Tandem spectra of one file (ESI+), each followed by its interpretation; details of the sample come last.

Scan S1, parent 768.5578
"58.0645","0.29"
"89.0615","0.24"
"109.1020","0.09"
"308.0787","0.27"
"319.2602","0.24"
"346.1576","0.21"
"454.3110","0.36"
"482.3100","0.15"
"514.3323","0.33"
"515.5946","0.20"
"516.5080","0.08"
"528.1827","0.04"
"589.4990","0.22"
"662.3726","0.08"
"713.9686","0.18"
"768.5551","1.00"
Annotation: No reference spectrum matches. Formula: undetermined. Small ions: 109.1020 C8H13+, 58.0645 C3H8N+. Observed at 882 s.

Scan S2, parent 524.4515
"55.0546","0.12" = C4H7+
"57.0705","1.00" = C4H9+
"69.0706","0.07" = C5H9+
"71.0859","0.19" = C5H11+
"73.0649","0.18" = C4H9O+
"85.0647","0.04" = C5H9O+
"89.0603","0.24"
"89.0793","0.05"
"313.1548","0.05"
Annotation: [M+NH4]+ of C28H58O7; a weak lead is CCCCCCCCCCCCOCCOCCOCCOCCOCCOCCOCCCC or something close to it. Confidence 0.51. Observed at 885 s.
Structure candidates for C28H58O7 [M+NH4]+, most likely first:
  CCCCCCCCCCCCOCCOCCOCCOCCOCCOCCOCCCC, p=51%
  CCCCCCCCCCCCCCCCOCCOCCOCCOCCOCCOCCO, p=4%
  something else, p=45%

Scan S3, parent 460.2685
"57.0349","0.08"
"61.0276","0.06" = C2H5O2+
"73.0301","0.14"
"81.0346","0.05"
"83.0482","0.05"
"85.0276","0.05" = C4H5O2+
"91.0550","0.08" = C7H7+
"93.0702","0.08" = C7H9+
"105.0712","0.04"
"107.0868","0.17"
"108.0883","0.08"
"111.0426","0.16"
"119.0858","1.00" = C9H11+
"120.0885","0.05"
"131.0910","0.06"
"135.0807","0.09" = C9H11O+
"163.1136","0.05"
"401.2298","0.06"
Annotation: Best ion formula, uncertain: C26H38NO6+. This scan alone may not settle the call. Confidence 0.87. Observed at 885 s.

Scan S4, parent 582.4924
"55.0551","0.22" = C4H7+
"57.0709","0.69" = C4H9+
"63.0454","0.30"
"64.9773","0.05"
"71.0866","0.67" = C5H11+
"73.0655","0.54" = C4H9O+
"83.0863","0.12" = C6H11+
"89.0602","1.00"
"93.0721","0.21"
"95.0873","0.09"
"105.0686","0.18"
"114.0915","0.14"
"161.1191","0.27"
"185.0799","0.17"
"219.1533","0.13"
"538.1272","0.09"
Annotation: Likely formula C31H64O8 ([M+NH4]+, ion C31H68NO8+). Confidence 0.75. Observed at 884 s.
Structure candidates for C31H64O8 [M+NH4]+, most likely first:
  CCCCCCCCCCCCCCCCCOCCOCCOCCOCCOCCOCCOCCO, p=21%
  CCCCCCCCCCCCCCCOCCOCCOCCOCCOCCOCCOCCOCC, p=4%
  something else, p=75%

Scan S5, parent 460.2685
"59.0496","0.12" = C3H7O+
"69.0362","0.15"
"72.0455","0.09"
"107.0869","0.32"
"119.0863","1.00" = C9H11+
"120.0884","0.05"
"135.0801","0.22" = C9H11O+
"147.0649","0.05" = C6H11O4+
Annotation: Best ion formula, uncertain: C26H38NO6+. This scan alone may not settle the call. Confidence 0.87. Observed at 883 s.

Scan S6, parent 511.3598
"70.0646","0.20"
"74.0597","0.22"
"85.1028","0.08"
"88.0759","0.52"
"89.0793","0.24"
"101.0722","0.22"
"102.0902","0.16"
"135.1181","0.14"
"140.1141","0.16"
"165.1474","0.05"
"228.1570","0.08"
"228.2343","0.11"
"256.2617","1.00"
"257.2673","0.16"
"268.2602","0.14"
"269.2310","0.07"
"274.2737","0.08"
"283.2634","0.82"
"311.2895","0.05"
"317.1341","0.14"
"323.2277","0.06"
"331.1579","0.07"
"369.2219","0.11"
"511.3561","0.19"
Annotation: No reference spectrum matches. Formula: undetermined. Small ions: 88.0759 C4H10NO+, 74.0597 C3H8NO+, 70.0646 C4H8N+. Observed at 882 s.

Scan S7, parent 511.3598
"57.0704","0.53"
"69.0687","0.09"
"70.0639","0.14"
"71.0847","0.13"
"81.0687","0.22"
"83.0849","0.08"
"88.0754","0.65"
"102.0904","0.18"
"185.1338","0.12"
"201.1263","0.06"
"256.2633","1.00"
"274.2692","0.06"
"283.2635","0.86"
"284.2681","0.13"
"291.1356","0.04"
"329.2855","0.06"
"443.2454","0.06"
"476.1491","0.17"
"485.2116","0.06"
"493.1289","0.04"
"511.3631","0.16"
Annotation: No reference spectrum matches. Formula: undetermined. Small ions: 88.0754 C4H10NO+, 57.0704 C4H9+. Observed at 880 s.

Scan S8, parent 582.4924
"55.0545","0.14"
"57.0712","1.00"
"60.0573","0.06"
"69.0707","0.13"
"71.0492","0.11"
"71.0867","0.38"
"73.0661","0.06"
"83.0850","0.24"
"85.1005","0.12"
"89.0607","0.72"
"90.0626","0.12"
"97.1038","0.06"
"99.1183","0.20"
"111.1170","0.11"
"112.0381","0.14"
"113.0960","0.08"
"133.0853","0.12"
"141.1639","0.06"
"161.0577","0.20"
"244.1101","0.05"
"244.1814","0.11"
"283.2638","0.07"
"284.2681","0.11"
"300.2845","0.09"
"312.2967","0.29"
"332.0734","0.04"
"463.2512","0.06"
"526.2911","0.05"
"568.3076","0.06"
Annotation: Likely formula C31H64O8 ([M+NH4]+, ion C31H68NO8+). Observed at 884 s.

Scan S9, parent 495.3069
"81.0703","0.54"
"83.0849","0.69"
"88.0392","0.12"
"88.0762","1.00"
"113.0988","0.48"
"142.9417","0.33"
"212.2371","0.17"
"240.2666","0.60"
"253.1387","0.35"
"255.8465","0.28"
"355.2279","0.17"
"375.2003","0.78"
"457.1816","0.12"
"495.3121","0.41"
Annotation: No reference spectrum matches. Formula: undetermined. Small ions: 88.0762 C4H10NO+, 88.0392 C3H6NO2+, 81.0703 C6H9+. Observed at 883 s.

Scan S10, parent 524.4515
"56.0493","0.04"
"57.0706","1.00" = C4H9+
"58.0728","0.07"
"69.0706","0.13" = C5H9+
"71.0853","0.11" = C5H11+
"73.0272","0.05"
"83.0853","0.07" = C6H11+
"85.1012","0.23" = C6H13+
"86.1061","0.07"
"89.0603","0.82"
"90.0631","0.09"
"90.9780","0.04"
"103.0758","0.07" = C5H11O2+
"117.0908","0.06" = C6H13O2+
"225.0298","0.08"
"255.1507","0.05"
"280.7054","0.05"
"283.2633","0.09" = C18H35O2+
"311.2750","0.04"
"382.1212","0.05"
"386.9717","0.05"
"444.3885","0.05"
Annotation: Best ion formula, uncertain: C28H62NO7+. Confidence 0.73. Observed at 885 s.
Structure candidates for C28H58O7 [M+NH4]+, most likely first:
  CCCCCCCCCCCCOCCOCCOCCOCCOCCOCCOCCCC, p=52%
  CCCCCCCCCCCCCCCCOCCOCCOCCOCCOCCOCCO, p=4%
  something else, p=44%

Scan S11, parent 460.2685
"57.0346","0.31"
"69.0338","0.19" = C4H5O+
"71.0878","0.08"
"84.0519","0.12"
"86.0598","0.18" = C4H8NO+
"91.0548","0.55" = C7H7+
"105.0683","0.05"
"107.0883","0.08"
"119.0856","1.00" = C9H11+
"120.0889","0.15"
"133.0762","0.05"
"135.0800","0.19" = C9H11O+
"157.1013","0.19" = C12H13+
"235.0851","0.13" = C12H13NO4+•
"237.8099","0.13"
"388.2914","0.05"
Annotation: Best ion formula, uncertain: C26H38NO6+. This scan alone may not settle the call. Confidence 0.87. Observed at 883 s.

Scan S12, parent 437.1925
"57.0704","0.48" = C4H9+
"85.1013","0.42" = C6H13+
"89.0607","1.00"
"103.0377","0.68"
"103.0579","0.29"
"106.0724","0.19"
"165.0874","0.59"
"227.1770","0.15"
"271.1214","0.22"
"291.2100","0.20"
"437.1911","0.34" = C24H30NaO6+ precursor
Annotation: [M+Na]+ of C24H30O6; a weak lead is Eplerenone, COC(=O)C1CC2=CC(=O)CCC2(C)C23OC2CC2(C)C(CCC24CCC(=O)O4)C13 or something close to it. This scan alone may not settle the call. Confidence 0.57. Observed at 884 s.
Structure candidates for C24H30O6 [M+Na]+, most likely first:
  Eplerenone, COC(=O)C1CC2=CC(=O)CCC2(C)C23OC2CC2(C)C(CCC24CCC(=O)O4)C13, p=28%
  something else, p=72%

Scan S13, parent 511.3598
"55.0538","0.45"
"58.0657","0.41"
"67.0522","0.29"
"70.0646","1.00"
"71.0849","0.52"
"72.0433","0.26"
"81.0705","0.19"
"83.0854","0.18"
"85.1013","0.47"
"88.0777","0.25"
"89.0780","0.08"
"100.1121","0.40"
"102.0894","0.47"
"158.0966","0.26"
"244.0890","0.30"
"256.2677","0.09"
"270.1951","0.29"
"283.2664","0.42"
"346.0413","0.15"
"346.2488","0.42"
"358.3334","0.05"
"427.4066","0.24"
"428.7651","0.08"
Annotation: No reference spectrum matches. Formula: undetermined. Small ions: 158.0966 C11H12N+, 100.1121 C6H14N+, 85.1013 C6H13+, 83.0854 C6H11+, 81.0705 C6H9+, 70.0646 C4H8N+, 58.0657 C3H8N+, 55.0538 C4H7+. Observed at 880 s.

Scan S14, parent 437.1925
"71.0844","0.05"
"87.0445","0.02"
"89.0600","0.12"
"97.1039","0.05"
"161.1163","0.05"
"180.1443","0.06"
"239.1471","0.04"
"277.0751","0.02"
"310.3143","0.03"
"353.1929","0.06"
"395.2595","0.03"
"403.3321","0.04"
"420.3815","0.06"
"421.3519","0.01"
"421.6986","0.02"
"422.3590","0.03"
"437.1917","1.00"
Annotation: Best ion formula, uncertain: C24H30NaO6+. This scan alone may not settle the call. Observed at 884 s.

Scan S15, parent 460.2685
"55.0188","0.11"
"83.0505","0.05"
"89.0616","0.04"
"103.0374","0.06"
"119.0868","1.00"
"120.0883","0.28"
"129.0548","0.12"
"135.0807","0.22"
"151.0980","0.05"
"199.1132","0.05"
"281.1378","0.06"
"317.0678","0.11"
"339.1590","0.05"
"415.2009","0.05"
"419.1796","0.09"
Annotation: Best ion formula, uncertain: C26H38NO6+. This scan alone may not settle the call. Observed at 883 s.

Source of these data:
Sample origin: Tolypocladium inflatum
Mass spectrometer: 6545 Q-TOF LC/MS
Preparation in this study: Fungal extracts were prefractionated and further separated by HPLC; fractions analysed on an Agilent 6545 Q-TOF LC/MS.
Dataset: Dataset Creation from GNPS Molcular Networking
